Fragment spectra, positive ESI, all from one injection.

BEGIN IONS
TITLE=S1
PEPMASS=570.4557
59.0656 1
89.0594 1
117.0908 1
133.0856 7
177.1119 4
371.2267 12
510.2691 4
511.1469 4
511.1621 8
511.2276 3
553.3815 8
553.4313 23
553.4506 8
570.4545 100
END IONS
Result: Ion formula probably C29H64NO9+. A better scan would help confirm this. (p = 0.71). Observed at 1.7 min.
Peaks:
89.0594 = C4H9O2+
133.0856 = C6H13O3+
177.1119 = C8H17O4+
371.2267 = C16H35O9+ loss of C13H29N
553.4313 = C29H61O9+ loss of NH3
570.4545 = C29H64NO9+ precursor
Possible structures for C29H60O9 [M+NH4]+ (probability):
CCCCCCCCCCCC(C)OCCOCCOCCOCCOCCOCCOCCOCCO 0.17
CCCCCCCCCCCCCOCCOCCOCCOCCOCCOCCOCCOCCO 0.09
CC(C)CCCCCCCCCCOCCOCCOCCOCCOCCOCCOCCOCCO 0.03
other 0.71

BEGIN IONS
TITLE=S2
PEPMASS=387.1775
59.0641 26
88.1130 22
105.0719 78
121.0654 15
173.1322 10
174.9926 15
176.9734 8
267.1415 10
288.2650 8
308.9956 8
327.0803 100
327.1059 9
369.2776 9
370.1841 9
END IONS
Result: By mass alone: 173.1322 C13H17+, 121.0654 C8H9O+, 88.1130 C5H14N+. Formula: undetermined. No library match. Observed at 0.9 min.

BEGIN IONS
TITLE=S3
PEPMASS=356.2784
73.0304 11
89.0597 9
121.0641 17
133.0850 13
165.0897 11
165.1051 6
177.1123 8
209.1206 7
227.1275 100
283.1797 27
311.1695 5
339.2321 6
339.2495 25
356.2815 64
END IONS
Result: Tentatively CC(C)(C)CC(C)(C)c1ccc(OCCOCCOCCO)cc1 or a related isomer (C20H34O4, [M+NH4]+). (p = 0.52). Observed at 1.2 min.
Peaks:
121.0641 = C8H9O+
227.1275 = C12H19O4+ loss of C8H19N
356.2815 = C20H38NO4+ precursor
Possible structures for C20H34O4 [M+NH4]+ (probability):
CC(C)(C)CC(C)(C)c1ccc(OCCOCCOCCO)cc1 0.41
other 0.59

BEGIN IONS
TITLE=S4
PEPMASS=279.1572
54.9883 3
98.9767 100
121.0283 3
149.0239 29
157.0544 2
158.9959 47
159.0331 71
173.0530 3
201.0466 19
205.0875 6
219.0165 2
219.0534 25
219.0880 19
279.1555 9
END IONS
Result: Reads as calcium adduct ion (CaC10H27N2O4+). (p = 0.73). Observed at 0.9 min.

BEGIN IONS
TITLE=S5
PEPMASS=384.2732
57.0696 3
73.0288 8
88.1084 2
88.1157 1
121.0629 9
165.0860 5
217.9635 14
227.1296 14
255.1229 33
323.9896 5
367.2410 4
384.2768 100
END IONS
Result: Composition C21H38NO5+; not identified further. A better scan would help confirm this. Observed at 2.4 min.

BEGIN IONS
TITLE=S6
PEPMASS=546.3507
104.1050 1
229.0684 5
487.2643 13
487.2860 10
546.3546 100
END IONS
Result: Composition C26H54NNaO7P+; not identified further. A better scan would help confirm this. Observed at 2.5 min.

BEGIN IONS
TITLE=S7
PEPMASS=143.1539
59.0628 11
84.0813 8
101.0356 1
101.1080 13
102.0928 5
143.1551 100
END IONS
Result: Likely formula C8H18N2 ([M+H]+, ion C8H19N2+). Likely class: Organonitrogen compounds. (p = 0.87). Observed at 2.4 min.
Peaks:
84.0813 = C5H10N+ loss of C3H9N
101.1080 = C5H13N2+ loss of C3H6
143.1551 = C8H19N2+ precursor
Possible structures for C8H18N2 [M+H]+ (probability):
N,N'-di(propan-2-yl)ethene-1,2-diamine, CC(C)NC=CNC(C)C 0.06
N,N'-di(propan-2-yl)ethanimidamide, CC(=NC(C)C)NC(C)C 0.06
other 0.88

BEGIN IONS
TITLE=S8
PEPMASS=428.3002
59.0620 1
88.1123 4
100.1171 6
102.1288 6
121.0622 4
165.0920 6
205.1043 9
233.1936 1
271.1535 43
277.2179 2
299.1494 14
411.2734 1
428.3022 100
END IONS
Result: Candidate ion formulas, none certain: C23H42NO6+, score 0.64. If C23H42NO6+: fragment formulas: 299.1494 C15H23O6+, 277.2179 C18H29O2+, 271.1535 C14H23O5+, 165.0920 C10H13O2+. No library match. Observed at 1.2 min.

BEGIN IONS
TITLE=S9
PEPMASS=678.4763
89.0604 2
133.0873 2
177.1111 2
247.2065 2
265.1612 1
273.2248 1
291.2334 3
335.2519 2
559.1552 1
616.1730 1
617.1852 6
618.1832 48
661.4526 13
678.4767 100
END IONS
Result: Ion formula probably C35H68NO11+. Observed at 1.2 min.

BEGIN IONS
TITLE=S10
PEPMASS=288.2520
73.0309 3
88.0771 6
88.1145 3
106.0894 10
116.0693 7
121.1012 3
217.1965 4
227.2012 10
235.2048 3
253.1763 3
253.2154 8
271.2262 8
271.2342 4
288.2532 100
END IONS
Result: Composition C16H34NO3+; not identified further. A better scan would help confirm this. Observed at 0.9 min.

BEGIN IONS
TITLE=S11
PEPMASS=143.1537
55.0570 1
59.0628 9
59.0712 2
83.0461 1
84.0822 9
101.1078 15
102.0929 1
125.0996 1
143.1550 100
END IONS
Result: Likely formula C8H18N2 ([M+H]+, ion C8H19N2+). Observed at 1.2 min.

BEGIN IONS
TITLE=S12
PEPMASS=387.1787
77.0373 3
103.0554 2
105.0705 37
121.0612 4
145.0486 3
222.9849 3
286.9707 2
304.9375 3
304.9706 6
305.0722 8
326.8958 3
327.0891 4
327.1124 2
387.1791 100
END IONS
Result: Tentatively Cc1ccc(C2OC3COC(c4ccc(C)cc4)OC3C(C(O)CO)O2)cc1 (C22H26O6, [M+H]+). Likely class: Dioxanes. (p = 0.67). Observed at 0.4 min.
Peaks:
105.0705 = C8H9+
387.1791 = C22H27O6+ precursor
Possible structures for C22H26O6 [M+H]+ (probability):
Cc1ccc(C2OC3COC(c4ccc(C)cc4)OC3C(C(O)CO)O2)cc1 0.67
other 0.33

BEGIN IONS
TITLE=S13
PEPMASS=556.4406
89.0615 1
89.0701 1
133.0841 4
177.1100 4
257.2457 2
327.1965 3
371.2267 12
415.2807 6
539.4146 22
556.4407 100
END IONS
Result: Likely formula C28H58O9 ([M+NH4]+, ion C28H62NO9+). Likely class: Organooxygen compounds. A better scan would help confirm this. (p = 0.90). Observed at 1.6 min.
Peaks:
371.2267 = C16H35O9+ loss of C12H27N
539.4146 = C28H59O9+ loss of NH3
556.4407 = C28H62NO9+ precursor
Possible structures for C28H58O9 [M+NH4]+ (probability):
Octaethylene glycol monododecyl ether, CCCCCCCCCCCCOCCOCCOCCOCCOCCOCCOCCOCCO 0.44
CCCCCCCCCCC(C)OCCOCCOCCOCCOCCOCCOCCOCCO (in silico) 0.03
other 0.53

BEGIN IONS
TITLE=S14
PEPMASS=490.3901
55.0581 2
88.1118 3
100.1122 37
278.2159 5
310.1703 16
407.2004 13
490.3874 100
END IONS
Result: Ion formula probably C30H52NO4+. A better scan would help confirm this. (p = 0.80). Observed at 2.5 min.
Peaks:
88.1118 = C5H14N+
100.1122 = C6H14N+
490.3874 = C30H52NO4+ precursor

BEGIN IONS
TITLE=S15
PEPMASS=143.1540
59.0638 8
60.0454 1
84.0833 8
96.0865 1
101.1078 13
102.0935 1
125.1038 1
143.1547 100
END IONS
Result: Likely formula C8H18N2 ([M+H]+, ion C8H19N2+). Observed at 1.5 min.

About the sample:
Run details: method: QTOF positive mode; run type: pooled QC
Study: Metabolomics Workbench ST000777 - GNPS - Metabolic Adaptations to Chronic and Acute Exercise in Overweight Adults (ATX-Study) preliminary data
